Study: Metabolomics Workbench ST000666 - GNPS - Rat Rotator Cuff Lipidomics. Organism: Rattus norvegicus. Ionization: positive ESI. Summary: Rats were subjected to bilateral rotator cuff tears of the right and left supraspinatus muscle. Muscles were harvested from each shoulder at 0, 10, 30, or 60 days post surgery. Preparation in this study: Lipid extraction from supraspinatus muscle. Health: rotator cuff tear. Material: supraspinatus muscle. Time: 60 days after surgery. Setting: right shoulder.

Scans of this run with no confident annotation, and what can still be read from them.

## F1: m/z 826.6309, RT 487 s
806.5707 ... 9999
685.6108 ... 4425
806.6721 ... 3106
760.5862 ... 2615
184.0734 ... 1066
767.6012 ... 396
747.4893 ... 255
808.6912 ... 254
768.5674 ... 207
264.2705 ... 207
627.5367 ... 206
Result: Ion formula probably C47H89NO8P+.

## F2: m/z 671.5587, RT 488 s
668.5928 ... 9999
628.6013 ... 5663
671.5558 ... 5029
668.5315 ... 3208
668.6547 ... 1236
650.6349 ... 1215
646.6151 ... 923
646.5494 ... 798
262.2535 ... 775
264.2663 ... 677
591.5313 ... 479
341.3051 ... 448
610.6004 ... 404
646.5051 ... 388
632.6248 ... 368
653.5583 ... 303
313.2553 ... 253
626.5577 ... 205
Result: Likely inorganic or metal-containing ion. (p = 0.80)

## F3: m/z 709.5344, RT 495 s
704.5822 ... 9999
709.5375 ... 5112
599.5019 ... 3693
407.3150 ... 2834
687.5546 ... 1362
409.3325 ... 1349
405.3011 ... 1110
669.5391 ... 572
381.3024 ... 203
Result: Ion formula probably C43H74NaO6+. This ion alone may not settle the call.

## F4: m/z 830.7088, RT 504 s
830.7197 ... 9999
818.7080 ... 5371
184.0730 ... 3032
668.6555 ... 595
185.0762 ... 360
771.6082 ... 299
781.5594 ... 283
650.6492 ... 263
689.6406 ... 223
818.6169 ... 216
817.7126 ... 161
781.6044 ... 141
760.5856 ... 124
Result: C47H97N3O6P+; most likely C47H93N2O6P as [M+NH4]+. No structure assigned. (p = 0.73).
Annotated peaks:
  830.7197 precursor
  184.0730 C5H15NO4P+

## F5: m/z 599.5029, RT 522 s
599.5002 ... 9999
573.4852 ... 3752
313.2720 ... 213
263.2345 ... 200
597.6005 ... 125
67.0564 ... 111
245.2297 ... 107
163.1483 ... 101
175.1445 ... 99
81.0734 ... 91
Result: Ion formula probably C39H67O4+. (p = 0.71).
Annotated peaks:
  599.5002 precursor
  573.4852 C37H65O4+ loss of C2H2
  313.2720 C19H37O3+

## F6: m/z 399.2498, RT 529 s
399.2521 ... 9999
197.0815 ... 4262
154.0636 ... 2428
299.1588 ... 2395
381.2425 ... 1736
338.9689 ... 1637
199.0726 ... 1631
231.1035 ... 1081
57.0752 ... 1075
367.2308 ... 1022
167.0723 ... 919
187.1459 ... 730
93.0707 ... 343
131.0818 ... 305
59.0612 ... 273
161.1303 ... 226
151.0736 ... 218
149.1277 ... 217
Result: Ion formula probably C18H40O7P+. This spectrum alone may not be enough to confirm it.

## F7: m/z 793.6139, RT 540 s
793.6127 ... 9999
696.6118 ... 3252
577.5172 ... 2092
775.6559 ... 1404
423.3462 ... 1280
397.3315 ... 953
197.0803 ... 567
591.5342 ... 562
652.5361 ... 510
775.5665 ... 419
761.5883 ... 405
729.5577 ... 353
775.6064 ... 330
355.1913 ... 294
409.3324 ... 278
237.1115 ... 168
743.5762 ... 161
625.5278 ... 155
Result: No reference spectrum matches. Formula: undetermined. Losses from the precursor: H2O to 775.6064, CH4O to 761.5883.

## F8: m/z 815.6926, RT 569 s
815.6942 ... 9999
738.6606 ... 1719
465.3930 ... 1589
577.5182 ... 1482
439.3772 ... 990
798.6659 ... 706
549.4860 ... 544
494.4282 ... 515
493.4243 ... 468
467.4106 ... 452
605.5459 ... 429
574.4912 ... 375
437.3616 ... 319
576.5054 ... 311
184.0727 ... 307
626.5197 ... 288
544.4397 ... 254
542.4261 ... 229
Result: Ion formula probably C51H92NO6+. What was isolated is the M+1 isotope of that ion. (p = 0.53)

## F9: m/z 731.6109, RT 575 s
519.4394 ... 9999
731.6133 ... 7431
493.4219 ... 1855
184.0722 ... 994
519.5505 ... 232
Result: Ion formula probably C44H84NaO6+.

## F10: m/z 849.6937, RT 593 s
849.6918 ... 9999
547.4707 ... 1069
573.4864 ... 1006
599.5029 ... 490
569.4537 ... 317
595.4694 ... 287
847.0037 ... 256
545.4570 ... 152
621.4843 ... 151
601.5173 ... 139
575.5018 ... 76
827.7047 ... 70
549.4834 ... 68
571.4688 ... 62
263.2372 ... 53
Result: Ion formula probably C53H94NaO6+.
Annotated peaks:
  849.6918 precursor
  621.4843 C39H66NaO4+
  549.4834 C33H66NaO4+
  545.4570 C35H61O4+
  263.2372 C18H31O+

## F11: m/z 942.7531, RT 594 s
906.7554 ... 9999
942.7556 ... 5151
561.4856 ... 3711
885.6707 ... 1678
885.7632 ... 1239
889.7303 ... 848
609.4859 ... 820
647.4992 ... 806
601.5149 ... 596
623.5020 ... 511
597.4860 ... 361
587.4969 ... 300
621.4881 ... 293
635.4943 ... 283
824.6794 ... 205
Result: Ion formula probably C61H100NO6+.

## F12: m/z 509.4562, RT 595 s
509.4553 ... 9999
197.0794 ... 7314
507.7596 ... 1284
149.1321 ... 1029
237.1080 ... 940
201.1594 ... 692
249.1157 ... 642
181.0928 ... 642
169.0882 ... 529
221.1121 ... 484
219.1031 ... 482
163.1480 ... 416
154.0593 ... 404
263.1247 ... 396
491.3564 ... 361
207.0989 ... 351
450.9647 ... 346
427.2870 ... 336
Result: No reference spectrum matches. Formula: undetermined. By mass alone: 163.1480 C12H19+, 149.1321 C11H17+.

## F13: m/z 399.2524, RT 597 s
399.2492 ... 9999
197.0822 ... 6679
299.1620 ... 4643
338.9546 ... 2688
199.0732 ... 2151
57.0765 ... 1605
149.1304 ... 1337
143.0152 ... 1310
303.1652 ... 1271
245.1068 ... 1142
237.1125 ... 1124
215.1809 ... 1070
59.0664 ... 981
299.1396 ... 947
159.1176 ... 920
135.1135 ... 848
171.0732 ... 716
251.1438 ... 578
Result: Ion formula probably C18H40O7P+. A better scan would help confirm this.

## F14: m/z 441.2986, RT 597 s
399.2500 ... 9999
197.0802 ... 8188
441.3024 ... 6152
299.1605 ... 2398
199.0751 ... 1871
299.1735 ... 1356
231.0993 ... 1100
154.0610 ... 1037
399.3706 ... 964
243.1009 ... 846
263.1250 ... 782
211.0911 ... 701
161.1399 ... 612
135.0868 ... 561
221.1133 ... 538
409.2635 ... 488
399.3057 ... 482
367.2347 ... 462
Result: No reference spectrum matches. Formula: undetermined. Losses from the precursor: C3H6 to 399.2500. By mass alone: 161.1399 C6H17N4O+.

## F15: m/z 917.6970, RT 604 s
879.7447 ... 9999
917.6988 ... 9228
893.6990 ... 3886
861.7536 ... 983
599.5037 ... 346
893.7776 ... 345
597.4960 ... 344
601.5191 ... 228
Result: Ion formula C57H98KO6+; adduct and structure open. This ion alone may not settle the call.

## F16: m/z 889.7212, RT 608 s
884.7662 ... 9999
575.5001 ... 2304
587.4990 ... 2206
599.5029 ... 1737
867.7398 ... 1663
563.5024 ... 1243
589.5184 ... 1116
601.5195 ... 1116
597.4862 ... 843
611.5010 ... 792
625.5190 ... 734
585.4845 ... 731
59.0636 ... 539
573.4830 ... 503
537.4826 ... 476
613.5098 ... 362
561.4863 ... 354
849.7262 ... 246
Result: Ion formula probably C58H97O6+. A better scan would help confirm this.

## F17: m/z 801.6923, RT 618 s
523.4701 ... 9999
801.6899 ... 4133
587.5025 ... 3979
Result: Ion formula probably C51H93O6+. A better scan would help confirm this. (p = 0.70).
Annotated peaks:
  801.6899 precursor
  587.5025 C38H67O4+
  523.4701 C33H63O4+

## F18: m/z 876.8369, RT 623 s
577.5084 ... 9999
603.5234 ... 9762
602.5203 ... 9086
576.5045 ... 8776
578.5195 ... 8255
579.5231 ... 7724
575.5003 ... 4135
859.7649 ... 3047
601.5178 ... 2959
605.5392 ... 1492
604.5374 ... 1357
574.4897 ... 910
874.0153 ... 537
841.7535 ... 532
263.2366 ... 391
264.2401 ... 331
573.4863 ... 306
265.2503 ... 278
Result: Ion formula probably C56H110NO5+. This ion alone may not settle the call.

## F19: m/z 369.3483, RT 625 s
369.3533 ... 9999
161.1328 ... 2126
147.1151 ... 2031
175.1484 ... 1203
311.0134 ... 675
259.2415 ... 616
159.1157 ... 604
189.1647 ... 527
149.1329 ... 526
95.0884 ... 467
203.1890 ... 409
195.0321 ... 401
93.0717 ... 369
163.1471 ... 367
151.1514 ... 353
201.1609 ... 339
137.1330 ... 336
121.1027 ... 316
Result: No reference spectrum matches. Formula: undetermined. By mass alone: 161.1328 C12H17+, 149.1329 C11H17+, 137.1330 C10H17+.

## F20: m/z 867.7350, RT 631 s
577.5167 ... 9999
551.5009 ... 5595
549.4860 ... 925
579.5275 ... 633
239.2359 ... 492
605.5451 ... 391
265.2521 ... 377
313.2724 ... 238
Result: Ion formula probably C54H100NaO6+.
Annotated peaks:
  239.2359 C16H31O+

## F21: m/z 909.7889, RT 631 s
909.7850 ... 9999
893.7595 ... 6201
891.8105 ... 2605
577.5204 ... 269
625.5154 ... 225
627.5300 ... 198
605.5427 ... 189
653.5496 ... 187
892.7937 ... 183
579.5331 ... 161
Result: Ion formula probably C59H105O6+.
Annotated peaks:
  909.7850 precursor
  893.7595 C58H101O6+ loss of CH4
  577.5204 C37H69O4+

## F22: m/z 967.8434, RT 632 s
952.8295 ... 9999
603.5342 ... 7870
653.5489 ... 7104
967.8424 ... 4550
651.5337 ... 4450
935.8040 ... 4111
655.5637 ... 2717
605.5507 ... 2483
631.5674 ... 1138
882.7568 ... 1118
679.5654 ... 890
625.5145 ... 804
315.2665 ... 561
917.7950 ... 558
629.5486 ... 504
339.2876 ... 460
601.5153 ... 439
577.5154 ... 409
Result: Ion formula C61H111N2O6+; adduct and structure open. This ion alone may not settle the call. (p = 0.92).
Annotated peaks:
  967.8424 precursor
  882.7568 C56H100NO6+ loss of C5H11N
  631.5674 C41H75O4+
  605.5507 C39H73O4+
  603.5342 C39H71O4+
  339.2876 C21H39O3+
  315.2665 C22H35O+

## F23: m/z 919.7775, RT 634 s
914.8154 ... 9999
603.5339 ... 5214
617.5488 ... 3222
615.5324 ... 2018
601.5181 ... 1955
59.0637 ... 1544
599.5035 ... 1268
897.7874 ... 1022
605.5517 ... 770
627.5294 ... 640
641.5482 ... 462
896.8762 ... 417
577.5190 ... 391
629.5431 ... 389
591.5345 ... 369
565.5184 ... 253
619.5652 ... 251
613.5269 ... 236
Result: Ion formula C58H104NaO6+; adduct and structure open. This ion alone may not settle the call. (p = 0.97).
Annotated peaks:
  627.5294 C39H72NaO4+
  605.5517 C39H73O4+

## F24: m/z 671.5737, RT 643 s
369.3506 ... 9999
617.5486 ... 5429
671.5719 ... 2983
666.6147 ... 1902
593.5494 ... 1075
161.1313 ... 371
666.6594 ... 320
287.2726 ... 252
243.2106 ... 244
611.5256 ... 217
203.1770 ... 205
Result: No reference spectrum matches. Formula candidates: C42H75N2O4+, score 0.10.

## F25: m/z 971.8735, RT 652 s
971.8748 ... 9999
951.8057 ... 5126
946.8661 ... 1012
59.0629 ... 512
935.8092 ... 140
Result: Ion formula probably C61H115N2O6+. This ion alone may not settle the call.
